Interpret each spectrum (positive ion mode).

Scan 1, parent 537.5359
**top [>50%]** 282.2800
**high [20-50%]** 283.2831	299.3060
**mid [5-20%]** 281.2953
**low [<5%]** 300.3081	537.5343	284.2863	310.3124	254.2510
[M+H]+ of C34H68N2O2; a weak lead is N-[2-(hexadecanoylamino)ethyl]hexadecanamide, CCCCCCCCCCCCCCCC(=O)NCCNC(=O)CCCCCCCCCCCCCCC or something close to it. Class: Fatty Acyls. Estimated probability 0.68. Elutes at 694 s.
Peak formulas, by exact mass: 537.5343: C34H69N2O2+ precursor; 299.3060: C18H39N2O+; 282.2800: C18H36NO+; 281.2953: C18H37N2+
Chance of each structure for C34H68N2O2 [M+H]+: N-[2-(hexadecanoylamino)ethyl]hexadecanamide, CCCCCCCCCCCCCCCC(=O)NCCNC(=O)CCCCCCCCCCCCCCC 0.68; other 0.32

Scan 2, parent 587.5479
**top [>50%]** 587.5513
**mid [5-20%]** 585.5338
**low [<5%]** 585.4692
Reads as inorganic or metal-containing ion. A better scan would help confirm this. Estimated probability 0.78. Elutes at 696 s.

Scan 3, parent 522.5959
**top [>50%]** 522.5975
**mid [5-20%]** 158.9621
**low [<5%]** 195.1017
Tentative composition C36H76N+. A better scan would help confirm this. Elutes at 698 s.

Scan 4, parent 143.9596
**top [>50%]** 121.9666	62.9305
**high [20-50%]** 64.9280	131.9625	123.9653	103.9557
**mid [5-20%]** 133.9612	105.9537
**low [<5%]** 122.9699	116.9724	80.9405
Reads as inorganic or metal-containing ion. Estimated probability 0.80. Elutes at 705 s.

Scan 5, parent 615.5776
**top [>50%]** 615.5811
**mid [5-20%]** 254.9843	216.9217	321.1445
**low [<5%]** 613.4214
Reads as inorganic or metal-containing ion. A better scan would help confirm this. Estimated probability 0.77. Elutes at 718 s.

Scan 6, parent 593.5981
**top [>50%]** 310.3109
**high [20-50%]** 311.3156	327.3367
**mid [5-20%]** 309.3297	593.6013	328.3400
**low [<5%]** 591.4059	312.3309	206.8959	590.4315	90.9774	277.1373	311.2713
Tentative composition C38H77N2O2+. The call may need more than this one scan. Estimated probability 0.80. Elutes at 724 s.
Peak formulas, by exact mass: 593.6013: C38H77N2O2+ precursor; 327.3367: C20H43N2O+; 310.3109: C20H40NO+
Chance of each structure for C38H76N2O2 [M+H]+: CCCCCCCCCCCCCCCCCC(=O)NCCNC(=O)CCCCCCCCCCCCCCCCC 0.52; N-(2-aminoethyl)-N-octadecanoyloctadecanamide, CCCCCCCCCCCCCCCCCC(=O)N(CCN)C(=O)CCCCCCCCCCCCCCCCC 0.03; other 0.45

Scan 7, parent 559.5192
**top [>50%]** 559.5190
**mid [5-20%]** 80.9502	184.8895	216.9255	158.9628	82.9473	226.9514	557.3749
Reads as inorganic or metal-containing ion. Estimated probability 0.80. Elutes at 727 s.

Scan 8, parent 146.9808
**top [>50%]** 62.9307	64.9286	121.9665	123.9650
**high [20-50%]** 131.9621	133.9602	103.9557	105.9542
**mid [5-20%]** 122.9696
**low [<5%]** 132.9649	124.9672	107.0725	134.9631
Reads as inorganic or metal-containing ion. Estimated probability 0.80. Elutes at 730 s.

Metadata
Organism or sample type: Acinonyx jubatus
Instrument: maXis
Run details: material: feces; extract: 50% methanol; treatment: beef-only diet; method: C18 UHPLC, maXis Q-TOF, positive mode
Study: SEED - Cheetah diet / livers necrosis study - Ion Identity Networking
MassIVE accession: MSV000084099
